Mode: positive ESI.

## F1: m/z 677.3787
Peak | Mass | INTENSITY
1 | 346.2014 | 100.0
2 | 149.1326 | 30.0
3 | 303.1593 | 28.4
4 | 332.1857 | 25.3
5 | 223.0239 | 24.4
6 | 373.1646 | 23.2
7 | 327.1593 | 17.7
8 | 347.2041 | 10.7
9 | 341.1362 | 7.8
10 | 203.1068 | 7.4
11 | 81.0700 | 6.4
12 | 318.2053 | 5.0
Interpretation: Low-mass fragments fit 149.1326 C11H17+, 81.0700 C6H9+. It comes off at 5.5 min.

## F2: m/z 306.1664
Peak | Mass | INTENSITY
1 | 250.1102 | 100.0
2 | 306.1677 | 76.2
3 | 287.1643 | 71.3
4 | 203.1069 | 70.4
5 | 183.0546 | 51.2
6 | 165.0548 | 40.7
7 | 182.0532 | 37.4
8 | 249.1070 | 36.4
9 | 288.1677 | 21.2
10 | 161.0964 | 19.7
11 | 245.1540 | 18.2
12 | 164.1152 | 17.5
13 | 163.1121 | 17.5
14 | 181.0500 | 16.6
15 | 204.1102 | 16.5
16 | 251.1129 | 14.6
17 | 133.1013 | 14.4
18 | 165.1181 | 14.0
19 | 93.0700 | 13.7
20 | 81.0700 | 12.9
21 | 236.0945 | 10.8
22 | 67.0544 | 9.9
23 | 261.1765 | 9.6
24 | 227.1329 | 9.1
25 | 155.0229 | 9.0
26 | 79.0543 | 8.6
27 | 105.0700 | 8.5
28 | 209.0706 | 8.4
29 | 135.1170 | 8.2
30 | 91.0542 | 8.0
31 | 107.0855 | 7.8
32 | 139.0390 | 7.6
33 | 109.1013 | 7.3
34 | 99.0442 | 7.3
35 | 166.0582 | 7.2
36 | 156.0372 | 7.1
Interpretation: Tentative composition C15H25NNaO4+. Another ion of the same compound would help confirm this. It comes off at 5.6 min.

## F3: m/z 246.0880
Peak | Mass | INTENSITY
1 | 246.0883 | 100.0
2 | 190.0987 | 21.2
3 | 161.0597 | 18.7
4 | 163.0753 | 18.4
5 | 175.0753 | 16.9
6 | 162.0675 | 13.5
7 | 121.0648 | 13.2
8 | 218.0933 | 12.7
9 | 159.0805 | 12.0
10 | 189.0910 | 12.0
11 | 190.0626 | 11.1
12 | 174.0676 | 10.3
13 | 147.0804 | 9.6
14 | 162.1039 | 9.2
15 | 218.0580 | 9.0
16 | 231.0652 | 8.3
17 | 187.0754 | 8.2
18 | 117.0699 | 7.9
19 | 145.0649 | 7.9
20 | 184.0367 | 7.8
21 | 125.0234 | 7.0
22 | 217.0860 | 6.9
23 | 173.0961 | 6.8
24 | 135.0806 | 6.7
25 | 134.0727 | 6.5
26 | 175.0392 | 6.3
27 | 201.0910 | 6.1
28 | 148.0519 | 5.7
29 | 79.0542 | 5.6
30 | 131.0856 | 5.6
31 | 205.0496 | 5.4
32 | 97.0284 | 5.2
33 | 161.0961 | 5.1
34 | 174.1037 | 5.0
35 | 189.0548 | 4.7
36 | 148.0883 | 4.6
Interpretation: Reads as calcium adduct ion (CaC8H18N2O4+). (p = 0.54). It comes off at 5.6 min.

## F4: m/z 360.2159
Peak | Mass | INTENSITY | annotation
1 | 360.2177 | 100.0 | C21H30NO4+ (precursor)
2 | 332.2221 | 25.6 | C20H30NO3+ loss of CO
3 | 301.1435 | 10.8 | C18H21O4+ loss of C3H9N
4 | 319.1541 | 4.8 | 
5 | 153.0184 | 4.5 | C7H5O4+
6 | 155.0340 | 4.3 | C7H7O4+
7 | 135.1170 | 4.1 | C10H15+
8 | 107.0856 | 3.8 | C8H11+
9 | 149.1326 | 3.5 | C11H17+
10 | 342.2066 | 3.1 | C21H28NO3+ loss of H2O
11 | 71.0493 | 2.9 | C4H7O+
12 | 333.2254 | 2.8 | 
13 | 93.0700 | 2.4 | C7H9+
14 | 186.0399 | 2.3 | 
15 | 133.1013 | 2.1 | C10H13+
16 | 192.0656 | 2.1 | C10H10NO3+
17 | 79.0544 | 2.0 | C6H7+
18 | 142.0500 | 1.9 | C6H8NO3+
19 | 81.0700 | 1.9 | C6H9+
20 | 305.1253 | 1.9 | 
21 | 109.1013 | 1.9 | C8H13+
22 | 168.0294 | 1.7 | C7H6NO4+
23 | 238.0714 | 1.6 | 
24 | 182.0816 | 1.5 | C9H12NO3+
25 | 246.0893 | 1.5 | 
26 | 288.1591 | 1.5 | C17H22NO3+ loss of C4H8O
27 | 59.0607 | 1.5 | 
28 | 238.1071 | 1.4 | C12H16NO4+
29 | 201.1278 | 1.4 | C14H17O+
30 | 219.1380 | 1.4 | C14H19O2+
31 | 210.0762 | 1.3 | C10H12NO4+
32 | 182.0450 | 1.3 | C8H8NO4+
33 | 105.0700 | 1.3 | C8H9+
34 | 332.1889 | 1.3 | 
35 | 210.1126 | 1.3 | C11H16NO3+
36 | 95.0856 | 1.2 | C7H11+
Interpretation: Tentative composition C21H30NO4+. (p = 0.72). It comes off at 5.7 min.

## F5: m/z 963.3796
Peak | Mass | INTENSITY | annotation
1 | 448.1292 | 100.0 | C27H21NaO5+•
2 | 392.0666 | 67.1 | C23H13NaO5+•
3 | 569.1708 | 11.8 | 
4 | 449.1324 | 11.5 | 
5 | 336.0039 | 7.1 | 
6 | 393.0693 | 6.0 | 
7 | 570.1765 | 4.3 | 
Interpretation: Tentative composition C52H60NaO16+. Another ion of the same compound would help confirm this. (p = 0.54). It comes off at 5.7 min.

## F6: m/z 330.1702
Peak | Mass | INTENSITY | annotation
1 | 249.0996 | 100.0 | C13H15NO4+•
2 | 330.1704 | 56.6 | C19H24NO4+ (precursor)
3 | 109.1013 | 15.7 | C8H13+
4 | 311.2033 | 15.2 | 
5 | 313.2187 | 14.0 | 
6 | 81.0700 | 13.5 | C6H9+
7 | 149.1326 | 12.0 | C11H17+
8 | 248.0919 | 11.3 | C13H14NO4+ loss of C6H10
9 | 250.1033 | 8.1 | 
10 | 107.0856 | 7.5 | C8H11+
11 | 293.1924 | 7.3 | 
12 | 95.0856 | 7.0 | C7H11+
13 | 289.1429 | 7.0 | C17H21O4+ loss of C2H3N
14 | 67.0544 | 6.8 | C5H7+
15 | 182.0450 | 6.3 | C8H8NO4+
16 | 230.0814 | 6.1 | C13H12NO3+
17 | 160.0757 | 6.0 | C10H10NO+
18 | 147.1169 | 6.0 | C11H15+
19 | 93.0700 | 5.8 | C7H9+
20 | 312.2065 | 5.7 | 
21 | 95.0491 | 5.6 | C6H7O+
22 | 268.2636 | 5.5 | 
23 | 133.1012 | 5.2 | C10H13+
24 | 181.1045 | 5.2 | 
25 | 123.0440 | 5.0 | C7H7O2+
26 | 141.0547 | 4.9 | C7H9O3+
27 | 189.1638 | 4.9 | C14H21+
28 | 69.0700 | 4.8 | C5H9+
29 | 119.0856 | 4.6 | C9H11+
30 | 135.1169 | 4.5 | C10H15+
31 | 121.1012 | 4.4 | C9H13+
32 | 202.0864 | 4.4 | C12H12NO2+
33 | 159.0680 | 4.3 | 
34 | 178.0862 | 4.0 | C10H12NO2+
35 | 200.0709 | 4.0 | C12H10NO2+
Interpretation: Tentative composition C19H24NO4+. (p = 0.63). It comes off at 5.9 min.
Ranked candidates for C19H23NO4 [M+H]+: C=C(C)C1CC=C(CN2CC34C=CC(O3)C(C(=O)O)C4C2=O)CC1, p=0.11; other, p=0.89

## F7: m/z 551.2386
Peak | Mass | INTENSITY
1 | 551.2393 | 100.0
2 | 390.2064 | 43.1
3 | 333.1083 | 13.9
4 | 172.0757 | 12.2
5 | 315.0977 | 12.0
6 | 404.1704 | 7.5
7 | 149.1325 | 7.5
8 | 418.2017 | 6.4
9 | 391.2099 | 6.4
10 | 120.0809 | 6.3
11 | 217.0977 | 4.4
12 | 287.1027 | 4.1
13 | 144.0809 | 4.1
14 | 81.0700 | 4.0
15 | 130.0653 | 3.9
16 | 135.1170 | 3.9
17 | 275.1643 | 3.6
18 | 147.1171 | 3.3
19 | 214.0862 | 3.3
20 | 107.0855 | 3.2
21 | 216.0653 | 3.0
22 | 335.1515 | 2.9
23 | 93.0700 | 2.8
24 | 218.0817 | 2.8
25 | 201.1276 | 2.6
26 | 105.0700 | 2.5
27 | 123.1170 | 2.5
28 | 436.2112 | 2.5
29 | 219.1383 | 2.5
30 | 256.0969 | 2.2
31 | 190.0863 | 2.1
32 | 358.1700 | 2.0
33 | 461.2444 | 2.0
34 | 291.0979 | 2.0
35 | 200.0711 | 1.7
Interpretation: Low-mass fragments fit 149.1325 C11H17+, 147.1171 C11H15+, 144.0809 C10H10N+, 135.1170 C10H15+, 130.0653 C9H8N+, 123.1170 C9H15+, 120.0809 C8H10N+, 107.0855 C8H11+, 105.0700 C8H9+, 93.0700 C7H9+, 81.0700 C6H9+. Tentative formulas, best first: C30H35N2O8+ (score 0.46, explains 95%). It comes off at 5.9 min.

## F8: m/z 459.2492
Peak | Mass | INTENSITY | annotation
1 | 459.2492 | 100.0 | C25H35N2O6+ (precursor)
2 | 431.2539 | 60.2 | C24H35N2O5+ loss of CO
3 | 300.1595 | 28.8 | C18H22NO3+
4 | 342.2062 | 23.7 | C21H28NO3+
5 | 400.2116 | 20.6 | C23H30NO5+ loss of C2H5NO
6 | 328.1544 | 12.9 | C19H22NO4+
7 | 149.1326 | 11.7 | C11H17+
8 | 241.1185 | 10.7 | C11H17N2O4+
9 | 432.2570 | 9.5 | 
10 | 86.0955 | 8.3 | C5H12N+
11 | 212.0920 | 8.1 | C10H14NO4+
12 | 358.1647 | 7.7 | C20H24NO5+
13 | 360.1803 | 6.9 | C20H26NO5+ loss of C5H9NO
14 | 233.1174 | 6.8 | C14H17O3+
15 | 135.1169 | 5.9 | C10H15+
16 | 272.1645 | 5.5 | C17H22NO2+
17 | 195.1131 | 4.9 | C10H15N2O2+
18 | 385.2479 | 4.4 | C23H33N2O3+ loss of C2H2O3
19 | 124.0757 | 4.2 | C7H10NO+
20 | 138.0550 | 3.7 | C7H8NO2+
21 | 301.1638 | 3.6 | 
22 | 93.0700 | 3.5 | C7H9+
23 | 107.0855 | 3.5 | C8H11+
24 | 223.1079 | 3.3 | C11H15N2O3+
25 | 81.0691 | 3.3 | C6H9+
26 | 245.1048 | 3.3 | 
27 | 343.2090 | 3.2 | 
28 | 441.2390 | 2.9 | C25H33N2O5+ loss of H2O
29 | 314.1756 | 2.9 | C19H24NO3+
30 | 132.1018 | 2.7 | C6H14NO2+
31 | 297.1447 | 2.4 | C14H21N2O5+
Interpretation: Likely formula C25H34N2O6 ([M+H]+, ion C25H35N2O6+). (p = 0.90). It comes off at 5.9 min.

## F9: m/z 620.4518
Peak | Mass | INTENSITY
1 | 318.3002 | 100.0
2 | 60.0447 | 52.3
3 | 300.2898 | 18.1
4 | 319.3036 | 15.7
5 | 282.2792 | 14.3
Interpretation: Tentative formulas, best first: C36H62NO7+ (score 0.77, explains 83%). If C36H62NO7+: assigned ions: 318.3002 C18H40NO3+, 300.2898 C18H38NO2+, 282.2792 C18H36NO+, 60.0447 C2H6NO+. It comes off at 5.9 min.

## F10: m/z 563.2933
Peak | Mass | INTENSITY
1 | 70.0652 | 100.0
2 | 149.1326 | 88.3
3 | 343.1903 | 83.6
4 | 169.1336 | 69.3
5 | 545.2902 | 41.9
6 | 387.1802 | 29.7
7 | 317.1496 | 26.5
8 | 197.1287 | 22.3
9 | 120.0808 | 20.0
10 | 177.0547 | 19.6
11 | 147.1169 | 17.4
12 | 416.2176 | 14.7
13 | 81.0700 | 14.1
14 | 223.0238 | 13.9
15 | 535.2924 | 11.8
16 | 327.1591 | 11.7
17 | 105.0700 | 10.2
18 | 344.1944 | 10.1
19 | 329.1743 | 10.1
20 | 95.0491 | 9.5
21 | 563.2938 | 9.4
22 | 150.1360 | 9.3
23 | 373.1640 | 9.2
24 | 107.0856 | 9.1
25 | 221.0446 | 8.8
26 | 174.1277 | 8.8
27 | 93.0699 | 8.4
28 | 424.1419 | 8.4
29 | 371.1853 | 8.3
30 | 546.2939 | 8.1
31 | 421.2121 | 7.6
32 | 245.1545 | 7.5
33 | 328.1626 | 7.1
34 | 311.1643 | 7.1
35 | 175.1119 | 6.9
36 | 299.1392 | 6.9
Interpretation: Low-mass fragments fit 174.1277 C12H16N+, 169.1336 C9H17N2O+, 149.1326 C11H17+, 147.1169 C11H15+, 120.0808 C8H10N+, 107.0856 C8H11+, 105.0700 C8H9+, 95.0491 C6H7O+, 93.0699 C7H9+, 81.0700 C6H9+, 70.0652 C4H8N+. Possible markers: 120.0808 (phenylalanine immonium), 70.0652 (proline immonium). It comes off at 5.9 min.

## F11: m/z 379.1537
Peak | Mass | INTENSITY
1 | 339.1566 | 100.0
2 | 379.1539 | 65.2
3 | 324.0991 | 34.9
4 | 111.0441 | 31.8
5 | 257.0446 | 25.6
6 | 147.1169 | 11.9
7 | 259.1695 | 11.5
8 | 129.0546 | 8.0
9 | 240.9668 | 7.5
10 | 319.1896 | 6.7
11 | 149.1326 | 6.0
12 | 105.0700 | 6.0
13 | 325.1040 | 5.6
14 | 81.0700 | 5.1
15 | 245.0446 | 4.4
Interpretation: Tentative composition C23H23O5+. Another ion of the same compound would help confirm this. It comes off at 6.0 min.

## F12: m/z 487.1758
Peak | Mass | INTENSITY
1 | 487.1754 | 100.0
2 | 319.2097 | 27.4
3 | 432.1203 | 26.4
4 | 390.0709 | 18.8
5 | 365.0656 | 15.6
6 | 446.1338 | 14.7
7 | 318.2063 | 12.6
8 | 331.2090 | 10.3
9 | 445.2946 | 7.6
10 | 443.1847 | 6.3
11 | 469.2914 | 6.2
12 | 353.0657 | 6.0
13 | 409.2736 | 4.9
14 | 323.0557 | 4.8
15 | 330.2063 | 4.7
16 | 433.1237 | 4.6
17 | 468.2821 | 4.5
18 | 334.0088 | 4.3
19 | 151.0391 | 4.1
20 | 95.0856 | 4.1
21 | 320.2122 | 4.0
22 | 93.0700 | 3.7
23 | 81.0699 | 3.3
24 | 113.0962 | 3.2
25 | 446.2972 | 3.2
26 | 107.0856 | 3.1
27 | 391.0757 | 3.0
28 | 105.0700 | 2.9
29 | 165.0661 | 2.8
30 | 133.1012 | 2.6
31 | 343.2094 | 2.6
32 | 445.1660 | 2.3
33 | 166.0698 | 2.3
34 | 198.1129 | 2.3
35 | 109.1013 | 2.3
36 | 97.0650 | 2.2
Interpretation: Low-mass fragments fit 133.1012 C10H13+, 113.0962 C7H13O+, 109.1013 C8H13+, 107.0856 C8H11+, 105.0700 C8H9+, 97.0650 C6H9O+, 95.0856 C7H11+, 93.0700 C7H9+, 81.0699 C6H9+. It comes off at 6.0 min.

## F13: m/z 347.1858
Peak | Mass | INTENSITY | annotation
1 | 125.0598 | 100.0 | C7H9O2+
2 | 151.0391 | 70.4 | C8H7O3+
3 | 197.0447 | 64.4 | C9H9O5+
4 | 149.1326 | 48.5 | C11H17+
5 | 303.1590 | 37.4 | C18H23O4+ loss of C2H4O
6 | 233.1173 | 27.4 | C14H17O3+
7 | 347.1848 | 25.9 | C20H27O5+ (precursor)
8 | 287.1281 | 19.3 | C17H19O4+ loss of C3H8O
9 | 81.0700 | 18.3 | C6H9+
10 | 328.1627 | 14.3 | 
11 | 107.0856 | 10.2 | C8H11+
12 | 245.0812 | 8.2 | C14H13O4+
13 | 329.2109 | 8.2 | 
14 | 220.0732 | 7.8 | 
15 | 109.1013 | 7.5 | C8H13+
16 | 93.0699 | 6.9 | C7H9+
17 | 133.1013 | 6.3 | C10H13+
18 | 147.1170 | 6.3 | C11H15+
19 | 330.1705 | 6.2 | 
20 | 189.1640 | 5.6 | C14H21+
21 | 126.0631 | 5.2 | 
22 | 139.0026 | 5.2 | 
23 | 302.1828 | 4.9 | 
24 | 79.0543 | 4.9 | C6H7+
25 | 301.1432 | 4.7 | C18H21O4+ loss of C2H6O
26 | 155.0340 | 4.4 | C7H7O4+
27 | 95.0492 | 4.2 | C6H7O+
28 | 119.0857 | 4.2 | C9H11+
29 | 67.0544 | 4.1 | C5H7+
30 | 152.0425 | 4.1 | 
31 | 177.1275 | 4.1 | C12H17O+
Interpretation: Tentative composition C20H27O5+. (p = 0.89). It comes off at 6.0 min.

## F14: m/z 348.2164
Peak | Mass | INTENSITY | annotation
1 | 303.1591 | 100.0 | C18H23O4+ loss of C2H7N
2 | 125.0579 | 14.5 | 
3 | 109.0995 | 14.5 | 
4 | 304.1624 | 12.7 | 
5 | 141.0547 | 12.0 | C7H9O3+
6 | 330.1704 | 11.4 | 
7 | 248.1044 | 9.5 | 
8 | 149.1326 | 9.2 | C11H17+
9 | 151.0391 | 9.2 | C8H7O3+
10 | 198.0760 | 8.2 | C9H12NO4+
11 | 329.2111 | 7.9 | 
12 | 197.0447 | 7.7 | 
13 | 181.0495 | 7.3 | C9H9O4+
14 | 189.1638 | 6.7 | C14H21+
15 | 81.0684 | 6.6 | 
16 | 113.0216 | 6.3 | 
17 | 288.1315 | 5.9 | 
18 | 348.2206 | 5.8 | C20H30NO4+ (precursor)
19 | 107.0838 | 5.7 | 
20 | 331.2271 | 5.7 | 
21 | 234.1206 | 5.6 | 
22 | 147.1150 | 5.6 | 
23 | 95.0839 | 5.5 | 
24 | 123.0423 | 5.2 | 
25 | 133.0994 | 5.2 | 
26 | 95.0475 | 4.8 | 
27 | 163.1118 | 4.7 | C11H15O+
28 | 135.1150 | 4.7 | 
29 | 182.0442 | 4.6 | C8H8NO4+
30 | 335.1488 | 4.4 | 
31 | 221.1172 | 4.2 | C13H17O3+
32 | 330.2133 | 4.1 | 
33 | 93.0683 | 4.1 | 
34 | 121.0994 | 4.0 | 
Interpretation: Tentative composition C20H30NO4+. A better scan would help confirm this. (p = 0.85). It comes off at 6.0 min.

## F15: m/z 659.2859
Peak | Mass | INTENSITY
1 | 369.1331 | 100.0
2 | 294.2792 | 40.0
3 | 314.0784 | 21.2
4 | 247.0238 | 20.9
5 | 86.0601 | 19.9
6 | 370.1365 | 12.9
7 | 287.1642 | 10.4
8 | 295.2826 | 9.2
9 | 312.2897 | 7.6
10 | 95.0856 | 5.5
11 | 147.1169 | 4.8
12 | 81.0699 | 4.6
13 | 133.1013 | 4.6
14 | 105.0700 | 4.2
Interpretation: Low-mass fragments fit 95.0856 C7H11+, 86.0601 C4H8NO+. It comes off at 6.1 min.

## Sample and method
Organism: Alternaria
MS platform: Q Exactive
Extract: ethyl acetate
Material: fungal culture extract
Time: 3 weeks
Method: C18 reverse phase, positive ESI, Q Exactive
Project: Chemical and Genetic Fungal Diversity
Repository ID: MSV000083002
